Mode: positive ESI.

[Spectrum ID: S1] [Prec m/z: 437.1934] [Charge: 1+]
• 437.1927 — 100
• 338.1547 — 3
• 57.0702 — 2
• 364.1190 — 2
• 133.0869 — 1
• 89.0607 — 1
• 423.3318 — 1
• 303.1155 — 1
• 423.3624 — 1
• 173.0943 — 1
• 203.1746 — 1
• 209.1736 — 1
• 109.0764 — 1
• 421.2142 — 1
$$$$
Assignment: Best ion formula, uncertain: C24H30NaO6+. A better scan would help confirm this. Eluted at 8.7 min.

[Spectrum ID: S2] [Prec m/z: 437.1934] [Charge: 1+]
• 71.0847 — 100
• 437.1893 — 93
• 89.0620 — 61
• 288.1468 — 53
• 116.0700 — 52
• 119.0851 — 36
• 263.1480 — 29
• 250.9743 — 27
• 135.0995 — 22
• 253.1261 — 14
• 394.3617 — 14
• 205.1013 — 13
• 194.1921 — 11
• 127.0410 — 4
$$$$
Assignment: By mass alone: 119.0851 C9H11+, 116.0700 C5H10NO2+, 71.0847 C5H11+. Eluted at 8.6 min.

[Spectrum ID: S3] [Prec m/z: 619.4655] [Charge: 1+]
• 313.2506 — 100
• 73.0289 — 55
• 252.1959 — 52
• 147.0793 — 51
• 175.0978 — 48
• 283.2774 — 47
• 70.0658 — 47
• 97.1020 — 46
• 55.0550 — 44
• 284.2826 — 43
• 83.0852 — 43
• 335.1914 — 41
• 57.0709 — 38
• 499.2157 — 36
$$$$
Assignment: Likely formula C34H64N2O6 ([M+Na]+, ion C34H64N2NaO6+). A better scan would help confirm this. (p = 0.70). Eluted at 8.6 min.
Annotated peaks: 55.0550 C4H7+ | 70.0658 C4H8N+ | 73.0289 C3H5O2+ | 83.0852 C6H11+ | 97.1020 C7H13+ | 147.0793 C10H11O+ | 252.1959 C15H26NO2+

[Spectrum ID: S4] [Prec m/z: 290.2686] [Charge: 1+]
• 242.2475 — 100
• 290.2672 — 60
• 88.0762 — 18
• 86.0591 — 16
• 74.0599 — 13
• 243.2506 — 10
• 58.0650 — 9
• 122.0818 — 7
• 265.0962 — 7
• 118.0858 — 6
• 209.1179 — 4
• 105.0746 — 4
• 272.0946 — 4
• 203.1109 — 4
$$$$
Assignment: Likely formula C16H35NO3 ([M+H]+, ion C16H36NO3+). (p = 0.78). Eluted at 8.6 min.
Ranked candidates for C16H35NO3 [M+H]+: N,N-bis(2-hydroxyethyl)dodecan-1-amine oxide, CCCCCCCCCCCC[N+]([O-])(CCO)CCO (0.30) | none of these (0.70)
Annotated peaks: 58.0650 C3H8N+ | 74.0599 C3H8NO+ | 86.0591 C4H8NO+ | 88.0762 C4H10NO+ | 118.0858 C5H12NO2+ | 122.0818 C4H12NO3+ | 242.2475 C15H32NO+ (loss of CH4O2) | 290.2672 precursor

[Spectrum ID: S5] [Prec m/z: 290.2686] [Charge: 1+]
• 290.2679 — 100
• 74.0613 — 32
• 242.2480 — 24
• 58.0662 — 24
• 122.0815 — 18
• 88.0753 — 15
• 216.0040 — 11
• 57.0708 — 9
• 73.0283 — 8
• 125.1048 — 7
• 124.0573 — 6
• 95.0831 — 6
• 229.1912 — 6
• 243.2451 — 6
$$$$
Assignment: Best ion formula, uncertain: C16H36NO3+. Eluted at 8.7 min.

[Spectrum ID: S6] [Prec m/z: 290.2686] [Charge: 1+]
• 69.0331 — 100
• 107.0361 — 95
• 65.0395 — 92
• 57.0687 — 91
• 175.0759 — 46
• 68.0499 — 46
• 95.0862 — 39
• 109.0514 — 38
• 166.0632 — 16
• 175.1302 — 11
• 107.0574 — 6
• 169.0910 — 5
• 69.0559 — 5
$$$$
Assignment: The ion is C16H36NO3+. A better scan would help confirm this. Eluted at 8.6 min.

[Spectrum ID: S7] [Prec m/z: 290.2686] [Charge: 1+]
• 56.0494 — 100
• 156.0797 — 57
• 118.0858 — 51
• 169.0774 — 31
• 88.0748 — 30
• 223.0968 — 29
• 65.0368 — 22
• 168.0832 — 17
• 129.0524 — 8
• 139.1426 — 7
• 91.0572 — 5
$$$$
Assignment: The ion is C16H36NO3+. (p = 0.90). Eluted at 8.7 min.
Ranked candidates: 16-hydroxypalmitic acid, O=C(O)CCCCCCCCCCCCCCCO as [M+NH4]+ (0.30) | 2-[2-hydroxyethyl(3-nonoxypropyl)amino]ethanol, CCCCCCCCCOCCCN(CCO)CCO as [M+H]+ (0.03) | none of these (0.67)
Annotated peaks: 56.0494 C3H6N+ | 88.0748 C4H10NO+ | 118.0858 C5H12NO2+

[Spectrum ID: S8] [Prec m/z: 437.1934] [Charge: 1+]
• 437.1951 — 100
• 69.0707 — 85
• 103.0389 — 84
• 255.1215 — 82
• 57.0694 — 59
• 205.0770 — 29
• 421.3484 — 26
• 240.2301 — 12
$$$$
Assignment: Best ion formula, uncertain: C24H30NaO6+. A better scan would help confirm this. (p = 0.72). Eluted at 8.5 min.
Annotated peaks: 57.0694 C4H9+ | 69.0707 C5H9+ | 103.0389 C4H7O3+ | 255.1215 C13H19O5+ | 437.1951 precursor

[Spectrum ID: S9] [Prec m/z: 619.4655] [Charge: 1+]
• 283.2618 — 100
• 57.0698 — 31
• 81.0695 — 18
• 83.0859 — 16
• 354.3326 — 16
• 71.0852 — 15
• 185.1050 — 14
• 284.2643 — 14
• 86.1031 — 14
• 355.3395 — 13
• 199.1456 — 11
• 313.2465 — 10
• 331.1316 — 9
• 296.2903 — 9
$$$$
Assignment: Likely formula C34H64N2O6 ([M+Na]+, ion C34H64N2NaO6+). A better scan would help confirm this. (p = 0.74). Eluted at 8.5 min.
Annotated peaks: 57.0698 C4H9+ | 71.0852 C5H11+ | 81.0695 C6H9+ | 83.0859 C6H11+ | 185.1050 C10H14N2Na+ | 283.2618 C18H35O2+

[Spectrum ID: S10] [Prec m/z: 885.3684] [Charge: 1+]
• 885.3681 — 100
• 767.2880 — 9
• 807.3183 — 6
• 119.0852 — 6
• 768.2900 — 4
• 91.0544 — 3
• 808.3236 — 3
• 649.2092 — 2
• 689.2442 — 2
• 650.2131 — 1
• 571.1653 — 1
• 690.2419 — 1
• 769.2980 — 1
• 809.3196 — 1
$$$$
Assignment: Tentatively CC(C)(c1ccccc1)c1ccc(OP2(=O)OCC3(CO2)COP(=O)(Oc2ccc(C(C)(C)c4ccccc4)cc2C(C)(C)c2ccccc2)OC3)c(C(C)(C)c2ccccc2)c1 (C53H58O8P2, [M+H]+). (p = 0.54). Eluted at 8.7 min.
Ranked candidates for C53H58O8P2 [M+H]+: CC(C)(c1ccccc1)c1ccc(OP2(=O)OCC3(CO2)COP(=O)(Oc2ccc(C(C)(C)c4ccccc4)cc2C(C)(C)c2ccccc2)OC3)c(C(C)(C)c2ccccc2)c1 (0.54) | none of these (0.46)
Annotated peaks: 91.0544 C7H7+ | 119.0852 C9H11+ | 649.2092 C35H39O8P2+ | 650.2131 C42H36O3P2+• | 769.2980 C51H47O3P2+ | 807.3183 C47H53O8P2+ (loss of C6H6) | 885.3681 precursor

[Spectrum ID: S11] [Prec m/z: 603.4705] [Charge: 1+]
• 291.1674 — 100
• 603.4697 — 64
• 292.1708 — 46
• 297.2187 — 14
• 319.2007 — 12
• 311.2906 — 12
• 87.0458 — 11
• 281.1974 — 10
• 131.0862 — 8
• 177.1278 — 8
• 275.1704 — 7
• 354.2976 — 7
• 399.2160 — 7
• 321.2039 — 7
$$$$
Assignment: By mass alone: 131.0862 C10H11+. Eluted at 8.7 min.

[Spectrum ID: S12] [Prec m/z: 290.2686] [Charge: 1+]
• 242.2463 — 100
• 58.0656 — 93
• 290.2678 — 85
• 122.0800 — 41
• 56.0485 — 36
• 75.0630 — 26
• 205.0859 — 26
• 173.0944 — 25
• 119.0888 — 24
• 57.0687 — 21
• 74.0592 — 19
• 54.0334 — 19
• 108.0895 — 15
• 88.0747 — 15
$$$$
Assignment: Best ion formula, uncertain: C16H36NO3+. (p = 0.89). Eluted at 8.6 min.
Ranked candidates for C16H32O3 [M+NH4]+: 16-hydroxypalmitic acid, O=C(O)CCCCCCCCCCCCCCCO (0.30) | hydroxyhexadecanoate, CCCCCCCCCCCCCCC(O)C(=O)O (0.04) | none of these (0.66)
Annotated peaks: 54.0334 C3H4N+ | 56.0485 C3H6N+ | 58.0656 C3H8N+ | 74.0592 C3H8NO+ | 88.0747 C4H10NO+ | 242.2463 C15H32NO+ (loss of CH4O2) | 290.2678 precursor

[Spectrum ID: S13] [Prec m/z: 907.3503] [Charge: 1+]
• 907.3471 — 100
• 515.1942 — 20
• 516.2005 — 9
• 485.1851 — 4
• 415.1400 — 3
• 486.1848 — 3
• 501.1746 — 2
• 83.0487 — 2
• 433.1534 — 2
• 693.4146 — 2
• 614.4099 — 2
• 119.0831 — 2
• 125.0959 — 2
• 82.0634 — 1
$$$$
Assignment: Tentatively CC(C)(c1ccccc1)c1ccc(OP2(=O)OCC3(CO2)COP(=O)(Oc2ccc(C(C)(C)c4ccccc4)cc2C(C)(C)c2ccccc2)OC3)c(C(C)(C)c2ccccc2)c1 (C53H58O8P2, [M+Na]+). Another ion of the same compound would help confirm this. (p = 0.60). Eluted at 8.7 min.
Annotated peaks: 83.0487 C5H7O+ | 125.0959 C8H13O+ | 907.3471 precursor

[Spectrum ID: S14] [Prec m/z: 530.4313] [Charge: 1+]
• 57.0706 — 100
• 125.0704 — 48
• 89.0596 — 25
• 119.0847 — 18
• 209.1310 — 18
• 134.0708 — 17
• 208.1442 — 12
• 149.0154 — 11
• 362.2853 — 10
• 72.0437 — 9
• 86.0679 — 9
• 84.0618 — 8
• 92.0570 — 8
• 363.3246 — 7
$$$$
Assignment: Best ion formula, uncertain: C32H56N3O3+. Another ion of the same compound would help confirm this. (p = 0.61). Eluted at 8.6 min.
Annotated peaks: 57.0706 C4H9+ | 72.0437 C3H6NO+ | 119.0847 C9H11+ | 125.0704 C6H9N2O+ | 134.0708 C7H8N3+ | 208.1442 C11H18N3O+ | 363.3246 C24H43O2+

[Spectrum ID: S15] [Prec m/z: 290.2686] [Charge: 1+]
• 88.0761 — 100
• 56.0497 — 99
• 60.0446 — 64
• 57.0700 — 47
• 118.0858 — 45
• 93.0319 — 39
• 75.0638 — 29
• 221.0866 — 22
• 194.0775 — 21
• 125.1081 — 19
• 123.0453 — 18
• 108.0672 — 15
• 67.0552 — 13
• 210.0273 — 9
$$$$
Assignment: Likely formula C16H35NO3 ([M+H]+, ion C16H36NO3+). (p = 0.81). Eluted at 8.6 min.
Ranked candidates: hydroxyhexadecanoate, CCCCCCCCCCCCCCC(O)C(=O)O as [M+NH4]+ (0.08) | hexadecaneperoxoic acid, CCCCCCCCCCCCCCCC(=O)OO as [M+NH4]+ (0.05) | 2-[2-hydroxyethyl(3-nonoxypropyl)amino]ethanol, CCCCCCCCCOCCCN(CCO)CCO as [M+H]+ (0.05) | Hexadecanoic acid, 8-hydroxy-, (S)-, CCCCCCCCC(O)CCCCCCC(=O)O as [M+NH4]+ (0.05) | 9-hydroxyhexadecanoic acid, CCCCCCCC(O)CCCCCCCC(=O)O as [M+NH4]+ (0.05) | none of these (0.72)
Annotated peaks: 56.0497 C3H6N+ | 57.0700 C4H9+ | 60.0446 C2H6NO+ | 88.0761 C4H10NO+ | 118.0858 C5H12NO2+

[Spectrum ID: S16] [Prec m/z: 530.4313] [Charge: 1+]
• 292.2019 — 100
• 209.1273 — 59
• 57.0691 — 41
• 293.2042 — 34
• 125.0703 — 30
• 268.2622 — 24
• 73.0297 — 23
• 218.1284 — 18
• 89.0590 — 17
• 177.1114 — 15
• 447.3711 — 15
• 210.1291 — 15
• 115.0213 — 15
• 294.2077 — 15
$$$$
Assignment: Best ion formula, uncertain: C32H56N3O3+. Another ion of the same compound would help confirm this. (p = 0.63). Eluted at 8.6 min.
Annotated peaks: 57.0691 C4H9+ | 125.0703 C6H9N2O+ | 209.1273 C11H17N2O2+ | 218.1284 C12H16N3O+ | 268.2622 C17H34NO+ | 292.2019 C16H26N3O2+ | 447.3711 C31H47N2+ (loss of CH9NO3)

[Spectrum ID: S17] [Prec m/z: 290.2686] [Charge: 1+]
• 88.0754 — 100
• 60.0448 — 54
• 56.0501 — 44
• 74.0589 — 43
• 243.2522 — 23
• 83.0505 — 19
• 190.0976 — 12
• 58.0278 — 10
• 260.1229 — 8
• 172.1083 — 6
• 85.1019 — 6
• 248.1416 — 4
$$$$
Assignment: The ion is C16H36NO3+. (p = 0.91). Eluted at 8.7 min.
Ranked candidates: 16-hydroxypalmitic acid, O=C(O)CCCCCCCCCCCCCCCO as [M+NH4]+ (0.24) | CC(C)CCCOCC(O)CNCC(C)(C)CCCO as [M+H]+ (0.05) | none of these (0.71)
Annotated peaks: 56.0501 C3H6N+ | 58.0278 C2H4NO+ | 60.0448 C2H6NO+ | 85.1019 C6H13+ | 88.0754 C4H10NO+

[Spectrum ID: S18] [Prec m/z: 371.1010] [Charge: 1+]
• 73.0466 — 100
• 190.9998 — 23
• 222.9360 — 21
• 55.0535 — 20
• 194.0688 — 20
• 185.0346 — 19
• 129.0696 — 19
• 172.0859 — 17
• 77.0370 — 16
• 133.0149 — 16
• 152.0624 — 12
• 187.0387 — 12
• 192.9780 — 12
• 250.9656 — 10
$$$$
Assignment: By mass alone: 172.0859 C10H10N3+, 129.0696 C10H9+, 55.0535 C4H7+. Eluted at 8.5 min.

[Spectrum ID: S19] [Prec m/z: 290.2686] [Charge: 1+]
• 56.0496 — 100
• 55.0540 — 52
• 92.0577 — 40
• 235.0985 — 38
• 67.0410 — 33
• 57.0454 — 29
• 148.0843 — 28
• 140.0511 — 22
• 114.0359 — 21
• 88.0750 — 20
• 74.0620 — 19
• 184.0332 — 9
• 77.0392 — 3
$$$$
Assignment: Likely formula C16H35NO3 ([M+H]+, ion C16H36NO3+). A better scan would help confirm this. (p = 0.77). Eluted at 8.6 min.
Annotated peaks: 55.0540 C4H7+ | 56.0496 C3H6N+ | 88.0750 C4H10NO+

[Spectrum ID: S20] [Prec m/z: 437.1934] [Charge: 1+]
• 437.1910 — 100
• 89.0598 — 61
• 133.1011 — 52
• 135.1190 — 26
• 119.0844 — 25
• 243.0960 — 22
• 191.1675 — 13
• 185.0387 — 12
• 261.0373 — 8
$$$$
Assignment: Best ion formula, uncertain: C24H30NaO6+. A better scan would help confirm this. (p = 0.82). Eluted at 8.5 min.
Ranked candidates for C24H30O6 [M+Na]+: Eplerenone, COC(=O)C1CC2=CC(=O)CCC2(C)C23OC2CC2(C)C(CCC24CCC(=O)O4)C13 (0.30) | none of these (0.70)
Annotated peaks: 133.1011 C10H13+ | 261.0373 C11H10NaO6+ | 437.1910 precursor

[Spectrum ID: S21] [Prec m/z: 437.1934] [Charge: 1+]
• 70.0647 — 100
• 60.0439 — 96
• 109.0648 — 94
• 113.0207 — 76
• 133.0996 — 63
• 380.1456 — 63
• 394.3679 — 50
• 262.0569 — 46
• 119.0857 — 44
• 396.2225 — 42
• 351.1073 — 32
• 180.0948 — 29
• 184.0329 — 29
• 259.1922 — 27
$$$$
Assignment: By mass alone: 119.0857 C9H11+, 109.0648 C7H9O+, 70.0647 C4H8N+, 60.0439 C2H6NO+. Eluted at 8.5 min.

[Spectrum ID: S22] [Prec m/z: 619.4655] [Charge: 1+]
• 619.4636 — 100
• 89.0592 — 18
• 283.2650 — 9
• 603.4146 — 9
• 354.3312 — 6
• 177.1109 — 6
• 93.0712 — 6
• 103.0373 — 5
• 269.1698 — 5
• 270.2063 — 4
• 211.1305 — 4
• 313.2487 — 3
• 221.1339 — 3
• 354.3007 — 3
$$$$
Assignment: Best ion formula, uncertain: C34H64N2NaO6+. A better scan would help confirm this. Eluted at 8.6 min.

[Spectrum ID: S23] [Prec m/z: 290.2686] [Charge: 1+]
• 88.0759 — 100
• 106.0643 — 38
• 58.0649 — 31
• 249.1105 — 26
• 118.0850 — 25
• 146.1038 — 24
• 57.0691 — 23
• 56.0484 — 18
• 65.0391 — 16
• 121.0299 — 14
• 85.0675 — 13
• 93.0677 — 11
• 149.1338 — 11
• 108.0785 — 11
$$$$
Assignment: The ion is C16H36NO3+. Eluted at 8.6 min.

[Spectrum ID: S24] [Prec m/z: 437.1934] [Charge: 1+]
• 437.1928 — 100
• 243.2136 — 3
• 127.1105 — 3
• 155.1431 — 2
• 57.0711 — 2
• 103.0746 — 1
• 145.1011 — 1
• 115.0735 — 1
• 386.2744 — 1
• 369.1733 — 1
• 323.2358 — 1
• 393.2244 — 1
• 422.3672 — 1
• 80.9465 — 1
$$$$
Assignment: Best ion formula, uncertain: C24H30NaO6+. A better scan would help confirm this. Eluted at 8.5 min.

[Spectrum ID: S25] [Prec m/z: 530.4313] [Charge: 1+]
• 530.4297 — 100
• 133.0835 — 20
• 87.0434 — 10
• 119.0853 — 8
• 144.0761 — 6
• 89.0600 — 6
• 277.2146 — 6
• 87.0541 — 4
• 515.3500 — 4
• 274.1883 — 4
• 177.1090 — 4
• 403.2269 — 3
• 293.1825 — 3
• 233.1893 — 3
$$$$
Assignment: Best ion formula, uncertain: C32H56N3O3+. Another ion of the same compound would help confirm this. (p = 0.59). Eluted at 8.6 min.
Annotated peaks: 87.0434 C4H7O2+ | 119.0853 C9H11+ | 144.0761 C5H10N3O2+ | 233.1893 C16H25O+ | 530.4297 precursor

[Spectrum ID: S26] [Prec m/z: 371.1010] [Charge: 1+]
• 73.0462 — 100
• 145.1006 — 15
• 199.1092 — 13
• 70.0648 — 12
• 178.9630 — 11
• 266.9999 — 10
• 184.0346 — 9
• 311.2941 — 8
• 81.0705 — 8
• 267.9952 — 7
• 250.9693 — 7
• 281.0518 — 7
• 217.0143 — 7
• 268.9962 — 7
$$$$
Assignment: By mass alone: 145.1006 C11H13+, 81.0705 C6H9+, 70.0648 C4H8N+. Eluted at 8.5 min.

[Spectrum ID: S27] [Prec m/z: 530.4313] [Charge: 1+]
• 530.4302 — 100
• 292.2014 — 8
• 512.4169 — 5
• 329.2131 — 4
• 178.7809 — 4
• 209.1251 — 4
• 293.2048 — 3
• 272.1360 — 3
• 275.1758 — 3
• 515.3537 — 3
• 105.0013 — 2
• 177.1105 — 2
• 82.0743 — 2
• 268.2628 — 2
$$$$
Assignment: Best ion formula, uncertain: C32H56N3O3+. Another ion of the same compound would help confirm this. Eluted at 8.6 min.

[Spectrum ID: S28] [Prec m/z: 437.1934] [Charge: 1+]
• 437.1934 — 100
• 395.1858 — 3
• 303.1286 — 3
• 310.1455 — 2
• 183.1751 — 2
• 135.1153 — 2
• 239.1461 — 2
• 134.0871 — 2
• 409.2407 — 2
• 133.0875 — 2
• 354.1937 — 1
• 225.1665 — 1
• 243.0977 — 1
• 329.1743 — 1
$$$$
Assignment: Best ion formula, uncertain: C24H30NaO6+. A better scan would help confirm this. Eluted at 8.7 min.

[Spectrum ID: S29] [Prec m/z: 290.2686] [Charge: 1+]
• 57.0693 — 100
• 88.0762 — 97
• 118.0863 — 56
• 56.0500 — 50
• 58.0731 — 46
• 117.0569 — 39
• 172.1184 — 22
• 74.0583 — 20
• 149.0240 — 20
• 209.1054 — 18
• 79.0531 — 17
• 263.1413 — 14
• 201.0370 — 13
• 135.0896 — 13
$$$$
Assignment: Likely formula C16H35NO3 ([M+H]+, ion C16H36NO3+). (p = 0.75). Eluted at 8.6 min.
Ranked candidates for C16H35NO3 [M+H]+: 2-[2-hydroxyethyl(3-nonoxypropyl)amino]ethanol, CCCCCCCCCOCCCN(CCO)CCO (0.17) | 1-[bis(2-hydroxyethyl)amino]dodecan-2-ol, CCCCCCCCCCC(O)CN(CCO)CCO (0.05) | 2-[decyl-[2-(2-hydroxyethoxy)ethyl]amino]ethanol, CCCCCCCCCCN(CCO)CCOCCO (0.03) | none of these (0.75)
Annotated peaks: 56.0500 C3H6N+ | 57.0693 C4H9+ | 88.0762 C4H10NO+ | 118.0863 C5H12NO2+

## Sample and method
Sample origin: Tunicata
MS platform: 6545 Q-TOF LC/MS
Preparation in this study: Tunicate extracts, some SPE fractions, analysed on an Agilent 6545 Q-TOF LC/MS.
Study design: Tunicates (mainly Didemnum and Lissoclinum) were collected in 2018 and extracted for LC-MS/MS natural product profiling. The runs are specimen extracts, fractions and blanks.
Method: Agilent 6545 Q-TOF LC/MS
Material: tunicate
Data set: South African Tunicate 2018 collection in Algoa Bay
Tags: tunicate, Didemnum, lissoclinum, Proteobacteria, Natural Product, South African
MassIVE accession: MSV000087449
